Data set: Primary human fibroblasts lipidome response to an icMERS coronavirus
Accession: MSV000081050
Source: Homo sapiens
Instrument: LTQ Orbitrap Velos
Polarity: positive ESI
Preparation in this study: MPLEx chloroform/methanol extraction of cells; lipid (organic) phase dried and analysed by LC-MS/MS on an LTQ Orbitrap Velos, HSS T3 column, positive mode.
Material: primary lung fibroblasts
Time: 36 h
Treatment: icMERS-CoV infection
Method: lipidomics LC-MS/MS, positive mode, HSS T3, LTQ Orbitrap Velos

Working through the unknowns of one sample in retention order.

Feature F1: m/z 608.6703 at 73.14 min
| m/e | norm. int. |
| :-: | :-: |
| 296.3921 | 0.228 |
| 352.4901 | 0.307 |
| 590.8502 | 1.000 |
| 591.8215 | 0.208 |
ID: Reads as inorganic or metal-containing ion. This scan alone may not settle the call. Confidence 0.78.

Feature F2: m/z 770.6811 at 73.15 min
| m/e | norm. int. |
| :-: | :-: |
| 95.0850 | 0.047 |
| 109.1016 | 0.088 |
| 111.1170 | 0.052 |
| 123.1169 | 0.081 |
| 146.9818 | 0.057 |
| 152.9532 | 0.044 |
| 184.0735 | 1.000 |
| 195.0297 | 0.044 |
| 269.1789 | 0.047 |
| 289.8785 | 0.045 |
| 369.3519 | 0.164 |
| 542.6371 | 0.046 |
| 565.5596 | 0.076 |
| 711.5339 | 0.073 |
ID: Small ions: 123.1169 C9H15+, 111.1170 C8H15+, 109.1016 C8H13+.

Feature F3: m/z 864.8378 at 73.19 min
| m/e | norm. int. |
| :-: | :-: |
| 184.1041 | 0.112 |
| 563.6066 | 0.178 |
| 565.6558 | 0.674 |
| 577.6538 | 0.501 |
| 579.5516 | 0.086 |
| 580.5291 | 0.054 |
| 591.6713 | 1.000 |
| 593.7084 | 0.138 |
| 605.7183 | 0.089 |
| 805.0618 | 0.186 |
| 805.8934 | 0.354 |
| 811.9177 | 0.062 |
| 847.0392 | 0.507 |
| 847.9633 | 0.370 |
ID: Tentative composition C55H110NO5+. This scan alone may not settle the call.

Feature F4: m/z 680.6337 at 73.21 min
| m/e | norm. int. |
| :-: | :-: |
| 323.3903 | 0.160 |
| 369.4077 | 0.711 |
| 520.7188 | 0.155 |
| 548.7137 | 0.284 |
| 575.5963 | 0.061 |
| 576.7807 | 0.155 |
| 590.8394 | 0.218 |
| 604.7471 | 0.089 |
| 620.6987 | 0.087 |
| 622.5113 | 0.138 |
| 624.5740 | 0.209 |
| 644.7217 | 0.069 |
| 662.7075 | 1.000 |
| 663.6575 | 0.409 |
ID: Reads as inorganic or metal-containing ion. Confidence 0.65.

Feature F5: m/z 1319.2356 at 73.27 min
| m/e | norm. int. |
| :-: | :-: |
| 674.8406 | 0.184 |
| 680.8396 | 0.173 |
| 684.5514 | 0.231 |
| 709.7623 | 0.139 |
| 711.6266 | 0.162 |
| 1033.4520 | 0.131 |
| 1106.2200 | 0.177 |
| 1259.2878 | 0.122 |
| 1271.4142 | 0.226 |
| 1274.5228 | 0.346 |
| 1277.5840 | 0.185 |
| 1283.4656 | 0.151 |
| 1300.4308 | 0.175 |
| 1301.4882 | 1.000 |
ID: The ion is C90H160NO4+. Another ion of the same compound would help confirm this. Much of the strong signal is not assigned to this ion.

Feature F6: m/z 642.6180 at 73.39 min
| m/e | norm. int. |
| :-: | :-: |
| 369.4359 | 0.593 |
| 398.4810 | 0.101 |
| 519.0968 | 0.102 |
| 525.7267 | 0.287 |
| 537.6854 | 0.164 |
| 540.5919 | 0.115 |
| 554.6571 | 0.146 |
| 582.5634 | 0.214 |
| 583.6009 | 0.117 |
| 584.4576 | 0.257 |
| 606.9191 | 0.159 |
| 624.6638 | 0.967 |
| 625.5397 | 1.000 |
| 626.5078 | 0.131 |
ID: Tentative composition C43H80NO2+. Much of the strong signal is not assigned to this ion.

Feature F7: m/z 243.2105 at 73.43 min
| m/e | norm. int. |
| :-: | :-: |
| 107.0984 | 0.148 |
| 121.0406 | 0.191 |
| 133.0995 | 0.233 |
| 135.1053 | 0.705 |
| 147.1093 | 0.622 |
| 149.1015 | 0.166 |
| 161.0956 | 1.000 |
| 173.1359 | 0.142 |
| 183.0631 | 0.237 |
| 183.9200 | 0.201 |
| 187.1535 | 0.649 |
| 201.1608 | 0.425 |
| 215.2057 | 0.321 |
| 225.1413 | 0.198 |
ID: The ion is C18H27+. This scan alone may not settle the call. Much of the strong signal is not assigned to this ion.

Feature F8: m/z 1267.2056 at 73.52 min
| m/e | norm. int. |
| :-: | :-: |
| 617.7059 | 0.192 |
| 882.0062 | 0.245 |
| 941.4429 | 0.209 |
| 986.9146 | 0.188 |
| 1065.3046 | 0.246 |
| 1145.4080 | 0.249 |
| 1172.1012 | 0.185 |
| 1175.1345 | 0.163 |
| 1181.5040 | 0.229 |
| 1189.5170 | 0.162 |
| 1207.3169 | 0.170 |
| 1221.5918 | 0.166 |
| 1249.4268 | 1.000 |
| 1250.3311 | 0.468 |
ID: Tentative composition C86H156NO4+. Another ion of the same compound would help confirm this.

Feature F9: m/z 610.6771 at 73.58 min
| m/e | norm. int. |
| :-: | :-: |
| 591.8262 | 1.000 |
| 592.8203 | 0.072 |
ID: Tentative composition C41H86NO+. The selected precursor is its M+2 isotope peak.

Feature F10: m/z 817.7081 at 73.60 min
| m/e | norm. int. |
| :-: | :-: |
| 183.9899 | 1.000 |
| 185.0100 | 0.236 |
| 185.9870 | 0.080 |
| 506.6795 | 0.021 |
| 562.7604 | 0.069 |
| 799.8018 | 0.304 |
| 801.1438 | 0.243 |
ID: Tentative composition C47H96N2O6P+. The selected precursor is its M+2 isotope peak.

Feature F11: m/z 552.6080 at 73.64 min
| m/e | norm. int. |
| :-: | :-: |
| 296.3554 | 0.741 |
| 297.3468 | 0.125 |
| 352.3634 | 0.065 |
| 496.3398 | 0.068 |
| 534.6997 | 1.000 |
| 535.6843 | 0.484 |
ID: The ion is C37H78NO+. This scan alone may not settle the call.

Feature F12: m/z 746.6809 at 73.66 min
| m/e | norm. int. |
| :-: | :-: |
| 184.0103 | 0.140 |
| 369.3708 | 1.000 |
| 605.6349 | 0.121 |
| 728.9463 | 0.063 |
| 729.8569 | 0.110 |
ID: Tentative composition C51H88NO2+.

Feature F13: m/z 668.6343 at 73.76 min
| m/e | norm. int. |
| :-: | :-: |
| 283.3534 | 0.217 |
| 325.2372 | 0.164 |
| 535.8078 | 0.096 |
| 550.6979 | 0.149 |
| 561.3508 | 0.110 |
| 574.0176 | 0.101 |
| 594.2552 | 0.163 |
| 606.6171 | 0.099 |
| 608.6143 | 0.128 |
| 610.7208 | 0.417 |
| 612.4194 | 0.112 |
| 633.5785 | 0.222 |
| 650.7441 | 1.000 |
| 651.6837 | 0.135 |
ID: Tentative composition C45H82NO2+. This scan alone may not settle the call.

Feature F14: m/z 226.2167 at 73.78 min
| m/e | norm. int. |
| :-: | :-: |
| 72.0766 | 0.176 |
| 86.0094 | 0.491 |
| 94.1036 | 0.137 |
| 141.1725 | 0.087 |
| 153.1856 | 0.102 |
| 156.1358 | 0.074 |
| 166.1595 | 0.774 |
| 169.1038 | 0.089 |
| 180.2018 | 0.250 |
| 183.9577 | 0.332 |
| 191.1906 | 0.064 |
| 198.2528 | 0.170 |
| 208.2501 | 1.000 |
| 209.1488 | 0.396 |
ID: Tentative composition C14H28NO+. This scan alone may not settle the call. Much of the strong signal is not assigned to this ion.

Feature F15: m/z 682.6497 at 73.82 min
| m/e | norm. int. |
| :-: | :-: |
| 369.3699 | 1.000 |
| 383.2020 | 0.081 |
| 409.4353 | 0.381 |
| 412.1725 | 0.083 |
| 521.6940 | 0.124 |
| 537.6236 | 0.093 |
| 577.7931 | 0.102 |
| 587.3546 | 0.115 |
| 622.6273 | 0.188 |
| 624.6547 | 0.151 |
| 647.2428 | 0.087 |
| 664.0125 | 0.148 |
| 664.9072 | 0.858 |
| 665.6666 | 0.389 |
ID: Tentative composition C46H84NO2+.

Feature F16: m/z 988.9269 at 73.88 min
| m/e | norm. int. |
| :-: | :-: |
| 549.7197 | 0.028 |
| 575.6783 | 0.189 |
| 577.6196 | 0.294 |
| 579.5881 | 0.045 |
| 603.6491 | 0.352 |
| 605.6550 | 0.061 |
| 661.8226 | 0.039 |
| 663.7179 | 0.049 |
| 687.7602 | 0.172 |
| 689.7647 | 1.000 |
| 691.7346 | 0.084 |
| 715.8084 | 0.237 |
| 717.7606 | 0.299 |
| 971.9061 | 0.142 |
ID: Tentative composition C63H122NO6+.

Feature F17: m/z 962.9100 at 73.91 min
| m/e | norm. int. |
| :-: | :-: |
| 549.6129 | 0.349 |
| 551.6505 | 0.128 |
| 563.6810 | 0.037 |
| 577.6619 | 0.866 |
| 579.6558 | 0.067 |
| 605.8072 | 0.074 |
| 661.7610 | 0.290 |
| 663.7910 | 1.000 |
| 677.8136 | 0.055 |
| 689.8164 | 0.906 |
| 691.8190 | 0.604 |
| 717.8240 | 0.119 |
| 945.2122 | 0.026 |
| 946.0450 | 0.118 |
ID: Tentative composition C61H120NO6+.

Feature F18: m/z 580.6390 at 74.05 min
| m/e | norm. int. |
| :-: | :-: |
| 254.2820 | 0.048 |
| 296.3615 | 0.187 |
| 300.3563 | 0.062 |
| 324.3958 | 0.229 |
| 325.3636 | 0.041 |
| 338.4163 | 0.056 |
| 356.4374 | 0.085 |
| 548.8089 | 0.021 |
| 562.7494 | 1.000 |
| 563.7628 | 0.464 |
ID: The ion is C39H82NO+. This scan alone may not settle the call.

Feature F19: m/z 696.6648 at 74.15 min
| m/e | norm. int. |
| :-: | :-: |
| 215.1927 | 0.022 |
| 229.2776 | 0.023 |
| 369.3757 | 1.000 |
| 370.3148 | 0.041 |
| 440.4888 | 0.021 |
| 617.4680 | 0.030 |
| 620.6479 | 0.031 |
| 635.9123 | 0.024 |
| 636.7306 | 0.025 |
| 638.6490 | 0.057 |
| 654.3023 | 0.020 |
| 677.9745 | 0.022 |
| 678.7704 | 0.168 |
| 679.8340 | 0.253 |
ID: Tentative composition C47H86NO2+. This scan alone may not settle the call.

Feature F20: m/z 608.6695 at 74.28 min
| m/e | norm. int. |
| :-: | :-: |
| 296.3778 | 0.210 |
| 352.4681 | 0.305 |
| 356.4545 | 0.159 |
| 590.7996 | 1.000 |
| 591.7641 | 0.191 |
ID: Tentative composition C41H86NO+. This scan alone may not settle the call.

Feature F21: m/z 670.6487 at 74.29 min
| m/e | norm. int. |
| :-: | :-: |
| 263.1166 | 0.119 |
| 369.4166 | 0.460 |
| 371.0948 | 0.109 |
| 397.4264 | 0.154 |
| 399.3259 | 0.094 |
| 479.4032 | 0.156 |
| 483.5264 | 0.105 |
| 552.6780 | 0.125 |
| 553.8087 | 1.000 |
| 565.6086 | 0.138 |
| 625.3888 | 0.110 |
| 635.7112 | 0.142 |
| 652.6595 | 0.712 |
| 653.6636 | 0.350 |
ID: Tentative composition C45H84NO2+. This scan alone may not settle the call. Much of the strong signal is not assigned to this ion.

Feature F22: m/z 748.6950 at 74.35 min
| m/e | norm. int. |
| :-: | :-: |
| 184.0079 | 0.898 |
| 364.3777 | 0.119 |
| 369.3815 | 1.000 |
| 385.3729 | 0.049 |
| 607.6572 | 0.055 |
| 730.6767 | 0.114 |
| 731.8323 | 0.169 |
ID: Tentative composition C51H90NO2+. This scan alone may not settle the call. Much of the strong signal is not assigned to this ion.

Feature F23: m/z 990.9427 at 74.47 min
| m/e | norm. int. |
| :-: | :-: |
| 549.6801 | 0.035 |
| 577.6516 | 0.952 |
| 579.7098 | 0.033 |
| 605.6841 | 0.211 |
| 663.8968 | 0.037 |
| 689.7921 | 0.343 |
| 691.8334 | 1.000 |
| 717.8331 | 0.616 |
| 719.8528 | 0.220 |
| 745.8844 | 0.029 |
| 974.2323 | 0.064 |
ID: Tentative composition C63H124NO6+.

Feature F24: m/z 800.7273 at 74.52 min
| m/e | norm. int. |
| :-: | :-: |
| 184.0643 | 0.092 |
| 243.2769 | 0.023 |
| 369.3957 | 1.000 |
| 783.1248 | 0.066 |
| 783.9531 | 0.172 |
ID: Tentative composition C55H94NO2+. This scan alone may not settle the call. Confidence 0.75.

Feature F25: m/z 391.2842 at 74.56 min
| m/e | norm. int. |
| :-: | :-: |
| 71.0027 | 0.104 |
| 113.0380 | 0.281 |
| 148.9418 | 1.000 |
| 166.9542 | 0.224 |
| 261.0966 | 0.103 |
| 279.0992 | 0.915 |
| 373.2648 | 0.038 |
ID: Tentative composition C24H39O4+. This scan alone may not settle the call. Much of the strong signal is not assigned to this ion.

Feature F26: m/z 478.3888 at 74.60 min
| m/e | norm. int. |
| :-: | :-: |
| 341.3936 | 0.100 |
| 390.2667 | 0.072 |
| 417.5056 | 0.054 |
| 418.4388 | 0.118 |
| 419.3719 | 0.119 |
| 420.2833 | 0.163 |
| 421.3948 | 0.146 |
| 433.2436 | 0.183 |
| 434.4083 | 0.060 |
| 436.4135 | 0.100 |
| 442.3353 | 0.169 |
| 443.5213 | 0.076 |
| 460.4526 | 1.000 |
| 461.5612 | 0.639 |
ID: Tentative composition C29H52NO4+. This scan alone may not settle the call. Much of the strong signal is not assigned to this ion.

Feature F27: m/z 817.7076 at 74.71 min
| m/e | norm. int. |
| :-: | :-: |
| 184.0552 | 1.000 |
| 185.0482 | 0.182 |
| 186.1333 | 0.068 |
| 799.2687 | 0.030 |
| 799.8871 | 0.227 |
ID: Tentative composition C47H96N2O6P+. The selected precursor is its M+2 isotope peak.

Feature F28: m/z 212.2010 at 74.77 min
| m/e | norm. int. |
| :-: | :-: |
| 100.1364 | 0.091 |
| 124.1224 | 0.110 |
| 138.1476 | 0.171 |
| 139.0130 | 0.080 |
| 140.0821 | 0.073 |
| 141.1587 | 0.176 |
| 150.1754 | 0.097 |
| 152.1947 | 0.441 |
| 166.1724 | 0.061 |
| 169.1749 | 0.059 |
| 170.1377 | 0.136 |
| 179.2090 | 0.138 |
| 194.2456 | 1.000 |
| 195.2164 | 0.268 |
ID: Tentative composition C13H26NO+. This scan alone may not settle the call. Much of the strong signal is not assigned to this ion.

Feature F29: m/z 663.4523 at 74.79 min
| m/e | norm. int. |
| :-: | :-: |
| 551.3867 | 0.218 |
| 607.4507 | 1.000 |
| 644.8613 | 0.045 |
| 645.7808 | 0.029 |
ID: The ion is C42H64O4P+. This scan alone may not settle the call. Much of the strong signal is not assigned to this ion.
